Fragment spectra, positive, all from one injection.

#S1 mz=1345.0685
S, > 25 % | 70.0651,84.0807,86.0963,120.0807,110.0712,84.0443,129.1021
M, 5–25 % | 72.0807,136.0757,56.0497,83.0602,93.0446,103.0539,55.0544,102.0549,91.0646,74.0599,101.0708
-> Low-mass fragments fit 136.0757 C8H10NO+, 129.1021 C6H13N2O+, 120.0807 C8H10N+, 110.0712 C5H8N3+, 103.0539 C8H7+, 102.0549 C4H8NO2+, 101.0708 C4H9N2O+, 93.0446 C5H5N2+, 86.0963 C5H12N+, 84.0807 C5H10N+, 84.0443 C4H6NO+, 83.0602 C4H7N2+, 74.0599 C3H8NO+, 72.0807 C4H10N+, 70.0651 C4H8N+, 56.0497 C3H6N+, 55.0544 C4H7+. Possible markers: 120.0807 (phenylalanine immonium), 110.0712 (histidine immonium), 86.0963 (leucine or isoleucine immonium). Elutes at 5.4 min.

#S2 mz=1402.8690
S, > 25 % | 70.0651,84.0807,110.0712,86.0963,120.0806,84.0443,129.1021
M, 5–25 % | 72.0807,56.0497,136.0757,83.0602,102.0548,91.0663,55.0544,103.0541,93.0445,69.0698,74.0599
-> Low-mass fragments fit 136.0757 C8H10NO+, 129.1021 C6H13N2O+, 120.0806 C8H10N+, 110.0712 C5H8N3+, 103.0541 C8H7+, 102.0548 C4H8NO2+, 93.0445 C5H5N2+, 86.0963 C5H12N+, 84.0807 C5H10N+, 84.0443 C4H6NO+, 83.0602 C4H7N2+, 74.0599 C3H8NO+, 72.0807 C4H10N+, 70.0651 C4H8N+, 69.0698 C5H9+, 56.0497 C3H6N+, 55.0544 C4H7+. Possible markers: 136.0757 (tyrosine immonium), 120.0806 (phenylalanine immonium), 110.0712 (histidine immonium). Elutes at 5.4 min.

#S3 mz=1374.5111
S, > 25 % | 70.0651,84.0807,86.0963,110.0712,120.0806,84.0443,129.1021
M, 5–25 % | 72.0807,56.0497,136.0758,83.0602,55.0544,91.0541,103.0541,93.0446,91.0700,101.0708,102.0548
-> Low-mass fragments fit 136.0758 C8H10NO+, 129.1021 C6H13N2O+, 120.0806 C8H10N+, 110.0712 C5H8N3+, 103.0541 C8H7+, 102.0548 C4H8NO2+, 101.0708 C4H9N2O+, 93.0446 C5H5N2+, 91.0541 C7H7+, 86.0963 C5H12N+, 84.0807 C5H10N+, 84.0443 C4H6NO+, 83.0602 C4H7N2+, 72.0807 C4H10N+, 70.0651 C4H8N+, 56.0497 C3H6N+, 55.0544 C4H7+. Possible markers: 136.0758 (tyrosine immonium), 120.0806 (phenylalanine immonium), 110.0712 (histidine immonium). Elutes at 5.4 min.

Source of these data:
Species: Mus musculus
Instrument: Q Exactive
Extract: 70% methanol
Material: blood serum
Dataset: BAAT knockout mouse metabolome
Accession: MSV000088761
